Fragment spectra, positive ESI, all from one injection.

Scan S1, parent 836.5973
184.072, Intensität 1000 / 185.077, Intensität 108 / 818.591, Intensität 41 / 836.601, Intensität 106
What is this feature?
A weak lead: PC 36:1;O3, C44H86NO11P, [M+H]+. Confidence 0.56. Retention 8.7 min.
Peaks: 184.072: C5H15NO4P+; 836.601: C44H87NO11P+ (precursor)

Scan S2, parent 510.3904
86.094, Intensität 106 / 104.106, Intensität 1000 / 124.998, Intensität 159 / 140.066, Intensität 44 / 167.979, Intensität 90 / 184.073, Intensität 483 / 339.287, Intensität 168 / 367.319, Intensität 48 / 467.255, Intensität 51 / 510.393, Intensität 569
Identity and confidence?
Small ions: 104.106 C5H14NO+. Possible markers: 104.106 (choline). Ranked ion formulas (unconfirmed): C28H52N3O5+, score 0.32. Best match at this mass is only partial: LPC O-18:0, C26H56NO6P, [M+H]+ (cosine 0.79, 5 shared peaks). Retention 7.5 min.

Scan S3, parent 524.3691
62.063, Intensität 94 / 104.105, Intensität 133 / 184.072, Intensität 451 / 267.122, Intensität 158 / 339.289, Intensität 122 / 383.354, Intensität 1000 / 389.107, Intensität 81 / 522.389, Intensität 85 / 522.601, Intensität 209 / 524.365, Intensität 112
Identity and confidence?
Ion formula probably C26H55NO7P+. Retention 8.5 min.

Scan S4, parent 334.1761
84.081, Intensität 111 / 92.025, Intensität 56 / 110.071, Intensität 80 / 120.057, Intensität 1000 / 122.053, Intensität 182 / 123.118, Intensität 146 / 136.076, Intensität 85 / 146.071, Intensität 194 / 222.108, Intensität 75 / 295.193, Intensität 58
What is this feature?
Ion formula probably C16H29ClNO4+. This scan alone may not settle the call. Confidence 0.73. Retention 2.6 min.
Peaks: 84.081: C5H10N+; 92.025: C3H7ClN+; 120.057: C5H11ClN+; 146.071: C7H13ClN+ loss of C9H16O4

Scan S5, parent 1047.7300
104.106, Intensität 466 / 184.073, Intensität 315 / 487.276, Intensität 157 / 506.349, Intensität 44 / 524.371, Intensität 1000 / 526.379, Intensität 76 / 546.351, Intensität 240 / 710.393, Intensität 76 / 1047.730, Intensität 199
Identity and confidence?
Composition C52H109N2O14P2+; not identified further. Some main peaks are unassigned, so the spectrum may be mixed. Retention 7.3 min.

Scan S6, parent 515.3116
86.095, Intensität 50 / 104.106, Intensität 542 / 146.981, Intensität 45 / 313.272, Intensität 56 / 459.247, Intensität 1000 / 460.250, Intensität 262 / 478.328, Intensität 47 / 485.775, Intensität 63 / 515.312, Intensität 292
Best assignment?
Mass differences fit C4H8 to 459.247. Small ions: 104.106 C5H14NO+. Possible markers: 104.106 (choline). Ranked ion formulas (unconfirmed): C29H43N2O6+, score 0.13. Retention 6.6 min.

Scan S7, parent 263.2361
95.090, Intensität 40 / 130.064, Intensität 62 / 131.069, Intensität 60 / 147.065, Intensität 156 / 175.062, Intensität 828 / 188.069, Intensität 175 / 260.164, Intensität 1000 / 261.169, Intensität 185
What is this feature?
Ion formula probably C18H31O+. Another ion of the same compound would help confirm this. Some main peaks are unassigned, so the spectrum may be mixed. Retention 8.7 min.

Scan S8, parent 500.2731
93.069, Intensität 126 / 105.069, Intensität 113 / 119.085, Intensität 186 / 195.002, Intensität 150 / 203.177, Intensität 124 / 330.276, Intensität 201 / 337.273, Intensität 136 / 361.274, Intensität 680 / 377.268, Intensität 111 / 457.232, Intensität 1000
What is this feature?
Ion C23H44NNaO7P+, likely [M+Na]+ of C23H44NO7P; structure open. Class: Glycerophospholipids. Confidence 0.94. Retention 6.3 min.
Peaks: 93.069: C7H9+; 105.069: C8H9+; 119.085: C9H11+; 195.002: C3H9NaO6P+; 203.177: C15H23+; 337.273: C21H37O3+ loss of C2H7NNaO4P; 457.232: C21H39NaO7P+ loss of C2H5N

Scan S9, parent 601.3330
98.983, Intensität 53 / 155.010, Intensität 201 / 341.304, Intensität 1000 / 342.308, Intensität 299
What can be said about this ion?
Probably LPI 18:0, C27H53O12P, as [M+H]+. Confidence 0.78. Retention 7.6 min.
Peaks: 155.010: C3H8O5P+; 341.304: C21H41O3+

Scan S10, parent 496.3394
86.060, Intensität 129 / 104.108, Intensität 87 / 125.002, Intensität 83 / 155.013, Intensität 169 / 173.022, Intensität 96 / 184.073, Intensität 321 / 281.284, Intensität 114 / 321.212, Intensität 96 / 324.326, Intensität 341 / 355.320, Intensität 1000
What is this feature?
Ion formula probably C24H51NO7P+. Confidence 0.81. Retention 7.6 min.
Peaks: 86.060: C4H8NO+; 184.073: C5H15NO4P+; 324.326: C21H42NO+ loss of C3H9O6P; 355.320: C22H43O3+ loss of C2H8NO4P

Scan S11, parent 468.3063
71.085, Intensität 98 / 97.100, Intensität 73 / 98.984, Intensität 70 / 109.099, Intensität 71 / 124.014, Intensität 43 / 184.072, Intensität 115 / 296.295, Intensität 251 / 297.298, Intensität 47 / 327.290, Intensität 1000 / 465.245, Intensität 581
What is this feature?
Ion formula probably C22H47NO7P+. Retention 6.9 min.

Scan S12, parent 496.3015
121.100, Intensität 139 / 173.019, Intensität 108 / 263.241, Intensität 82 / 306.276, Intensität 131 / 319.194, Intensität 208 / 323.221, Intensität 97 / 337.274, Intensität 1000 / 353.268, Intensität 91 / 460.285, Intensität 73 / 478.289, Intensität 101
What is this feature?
Composition C23H47NO8P+; not identified further. Retention 5.4 min.

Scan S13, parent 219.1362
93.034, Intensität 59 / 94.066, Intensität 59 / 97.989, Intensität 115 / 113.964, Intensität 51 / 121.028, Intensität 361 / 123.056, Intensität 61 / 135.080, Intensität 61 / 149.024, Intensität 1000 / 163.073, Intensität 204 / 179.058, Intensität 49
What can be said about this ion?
Mass differences fit C4H8 to 163.073. Small ions: 135.080 C9H11O+, 93.034 C6H5O+. Retention 5.2 min.

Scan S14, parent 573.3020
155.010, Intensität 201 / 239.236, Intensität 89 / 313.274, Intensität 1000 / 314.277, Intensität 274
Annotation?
Probably LPI 16:0, C25H49O12P, as [M+H]+. Confidence 0.88. Retention 6.7 min.
Peaks: 155.010: C3H8O5P+; 239.236: C16H31O+; 313.274: C19H37O3+

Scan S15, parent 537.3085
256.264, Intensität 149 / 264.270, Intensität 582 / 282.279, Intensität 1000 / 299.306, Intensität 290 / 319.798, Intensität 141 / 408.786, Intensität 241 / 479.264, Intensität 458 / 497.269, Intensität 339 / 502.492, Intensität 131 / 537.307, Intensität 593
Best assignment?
Unknown. Retention 9.7 min.

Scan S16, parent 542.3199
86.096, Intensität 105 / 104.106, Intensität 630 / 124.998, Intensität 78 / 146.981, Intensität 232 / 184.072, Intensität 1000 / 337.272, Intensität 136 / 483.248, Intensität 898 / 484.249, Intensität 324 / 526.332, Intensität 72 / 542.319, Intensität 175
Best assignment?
Composition C26H50NNaO7P+; not identified further. This scan alone may not settle the call. Confidence 0.96. Retention 6.3 min.
Peaks: 86.096: C5H12N+; 104.106: C5H14NO+; 146.981: C2H5NaO4P+; 337.272: C21H37O3+; 483.248: C23H41NaO7P+ loss of C3H9N; 542.319: C26H50NNaO7P+ (precursor)

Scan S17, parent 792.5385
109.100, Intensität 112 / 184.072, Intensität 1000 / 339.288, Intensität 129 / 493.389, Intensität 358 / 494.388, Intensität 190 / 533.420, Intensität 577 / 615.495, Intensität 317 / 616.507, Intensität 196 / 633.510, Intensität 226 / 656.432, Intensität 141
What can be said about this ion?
Small ions: 109.100 C8H13+. Retention 7.9 min.

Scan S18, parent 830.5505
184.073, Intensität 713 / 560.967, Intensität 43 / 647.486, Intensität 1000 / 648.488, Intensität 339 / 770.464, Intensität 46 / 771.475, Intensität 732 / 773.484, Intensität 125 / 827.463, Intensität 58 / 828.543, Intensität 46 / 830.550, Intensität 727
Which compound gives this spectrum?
Probably PC 34:1;O3, C42H82NO11P, as [M+Na]+. Confidence 0.77. Retention 7.9 min.
Peaks: 771.475: C39H73NaO11P+ loss of C3H9N

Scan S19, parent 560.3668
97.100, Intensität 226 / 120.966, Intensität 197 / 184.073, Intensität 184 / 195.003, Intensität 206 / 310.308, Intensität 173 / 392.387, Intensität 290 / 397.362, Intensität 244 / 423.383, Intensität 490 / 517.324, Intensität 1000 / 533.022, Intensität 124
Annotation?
Probably LPE 22:0, C27H56NO7P, as [M+Na]+. Confidence 0.78. Retention 9.0 min.
Peaks: 97.100: C7H13+; 310.308: C20H40NO+; 392.387: C26H50NO+ loss of CH6NaO6P; 517.324: C25H51NaO7P+ loss of C2H5N

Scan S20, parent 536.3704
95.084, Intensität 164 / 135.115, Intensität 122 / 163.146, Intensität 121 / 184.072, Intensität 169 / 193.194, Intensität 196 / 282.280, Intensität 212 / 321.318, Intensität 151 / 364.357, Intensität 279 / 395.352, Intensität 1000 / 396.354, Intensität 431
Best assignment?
Ion formula probably C27H55NO7P+. Retention 8.1 min.

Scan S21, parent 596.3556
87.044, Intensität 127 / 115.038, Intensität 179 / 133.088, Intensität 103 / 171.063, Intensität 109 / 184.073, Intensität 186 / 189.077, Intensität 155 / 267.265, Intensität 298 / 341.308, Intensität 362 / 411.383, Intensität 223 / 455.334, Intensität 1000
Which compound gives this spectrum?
Mass differences fit C2H8NO4P to 455.334. Small ions: 115.038 C5H7O3+, 87.044 C4H7O2+. Retention 7.5 min.

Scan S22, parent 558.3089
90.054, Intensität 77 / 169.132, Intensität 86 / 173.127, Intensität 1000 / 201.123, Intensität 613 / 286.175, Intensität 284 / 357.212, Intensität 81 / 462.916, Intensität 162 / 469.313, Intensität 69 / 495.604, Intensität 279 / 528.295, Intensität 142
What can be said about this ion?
Mass differences fit CH2O to 528.295. Small ions: 90.054 C3H8NO2+. Retention 2.9 min.

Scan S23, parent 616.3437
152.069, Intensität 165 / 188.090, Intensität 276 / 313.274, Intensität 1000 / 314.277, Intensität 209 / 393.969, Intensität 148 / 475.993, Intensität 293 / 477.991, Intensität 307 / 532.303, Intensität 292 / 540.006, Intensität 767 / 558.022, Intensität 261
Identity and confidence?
Ion C27H55NO12P+, likely [M+H]+ of C27H54NO12P; structure open. Retention 6.3 min.

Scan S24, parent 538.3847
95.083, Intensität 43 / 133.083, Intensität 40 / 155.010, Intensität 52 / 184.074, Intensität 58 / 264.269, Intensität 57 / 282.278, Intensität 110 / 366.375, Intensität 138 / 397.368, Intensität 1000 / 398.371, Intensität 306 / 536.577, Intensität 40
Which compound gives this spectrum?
Composition C27H57NO7P+; not identified further. This scan alone may not settle the call. Retention 8.9 min.

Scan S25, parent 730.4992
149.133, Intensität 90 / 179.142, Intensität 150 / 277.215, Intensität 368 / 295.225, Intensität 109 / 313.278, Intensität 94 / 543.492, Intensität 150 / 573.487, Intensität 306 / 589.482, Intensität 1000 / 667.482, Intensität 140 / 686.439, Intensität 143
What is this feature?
Ion C39H73NO9P+, likely [M+H]+ of C39H72NO9P; structure open. Confidence 0.97. Retention 10.1 min.
Peaks: 179.142: C12H19O+; 277.215: C18H29O2+; 295.225: C18H31O3+; 573.487: C37H65O4+ loss of C2H8NO5P; 589.482: C37H65O5+ loss of C2H8NO4P; 686.439: C36H65NO9P+ loss of C3H8

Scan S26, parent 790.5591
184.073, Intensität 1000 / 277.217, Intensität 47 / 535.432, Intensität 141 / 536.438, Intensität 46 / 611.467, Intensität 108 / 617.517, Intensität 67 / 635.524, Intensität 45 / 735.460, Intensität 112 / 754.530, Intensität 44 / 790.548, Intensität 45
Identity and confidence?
A weak lead: PC 34:2;O2, C42H80NO10P, [M+H]+. Confidence 0.66. Retention 8.5 min.
Peaks: 184.073: C5H15NO4P+; 535.432: C33H59O5+; 635.524: C39H71O6+ loss of C3H10NO4P; 754.530: C42H77NO8P+ loss of 2 H2O; 790.548: C42H81NO10P+ (precursor)

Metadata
Instrument: impact
Preparation in this study: Cultures extracted with 1:1 ethyl acetate/methanol, dried, resuspended in methanol with glycocholic acid, diluted 10-fold. Bruker Maxis II qTOF, Agilent UPLC, Kinetex C18, 9 min water-acetonitrile gradient with 0.1% formic acid, positive mode data-dependent MS/MS.
Sample: time: 72 h; medium: SCFM1 with 0.5% porcine gastric mucin; run type: medium control
Project: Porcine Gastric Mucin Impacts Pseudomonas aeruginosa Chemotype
Tags: mucin, porcine gastric mucin, artificial sputum medium, ASM
